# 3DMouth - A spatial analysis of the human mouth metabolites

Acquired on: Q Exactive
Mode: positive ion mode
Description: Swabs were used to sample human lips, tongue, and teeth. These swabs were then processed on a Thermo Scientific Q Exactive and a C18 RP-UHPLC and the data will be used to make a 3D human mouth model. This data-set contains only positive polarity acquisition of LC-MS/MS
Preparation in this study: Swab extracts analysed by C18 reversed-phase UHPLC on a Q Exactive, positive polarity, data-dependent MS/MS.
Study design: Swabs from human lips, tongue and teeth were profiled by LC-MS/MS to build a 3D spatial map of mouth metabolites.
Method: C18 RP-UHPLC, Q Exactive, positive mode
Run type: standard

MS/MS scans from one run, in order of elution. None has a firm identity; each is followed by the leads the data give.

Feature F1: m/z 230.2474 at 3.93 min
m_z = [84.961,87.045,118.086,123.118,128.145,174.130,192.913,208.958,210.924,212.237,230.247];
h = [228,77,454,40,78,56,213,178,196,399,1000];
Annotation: Precursor loses H2O to 212.237. Fragments with one fitting formula: 128.145 C8H18N+. Formula: undetermined. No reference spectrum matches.

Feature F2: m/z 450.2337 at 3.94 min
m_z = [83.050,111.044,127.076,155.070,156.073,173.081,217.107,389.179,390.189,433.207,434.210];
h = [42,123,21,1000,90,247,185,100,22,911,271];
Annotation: Likely 1,4,7,14,17,20-hexaoxacyclohexacosane-8,13,21,26-tetrone, O=C1CCCCC(=O)OCCOCCOC(=O)CCCCC(=O)OCCOCCO1 (C20H32O10, [M+NH4]+).
Annotated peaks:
- 433.207 = C20H33O10+
- 389.179 = C18H29O9+
- 217.107 = C10H17O5+
- 173.081 = C8H13O4+
- 155.070 = C8H11O3+
- 111.044 = C6H7O2+
- 83.050 = C5H7O+
Chance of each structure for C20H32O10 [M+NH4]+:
- 1,4,7,14,17,20-hexaoxacyclohexacosane-8,13,21,26-tetrone, O=C1CCCCC(=O)OCCOCCOC(=O)CCCCC(=O)OCCOCCO1 0.74
- not listed 0.26

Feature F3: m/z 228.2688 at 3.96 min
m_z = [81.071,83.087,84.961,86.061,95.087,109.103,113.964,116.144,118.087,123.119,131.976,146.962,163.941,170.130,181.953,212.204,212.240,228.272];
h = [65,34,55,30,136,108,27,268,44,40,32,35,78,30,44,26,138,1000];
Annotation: Composition C15H34N+; not identified further. This scan alone may not settle the call.
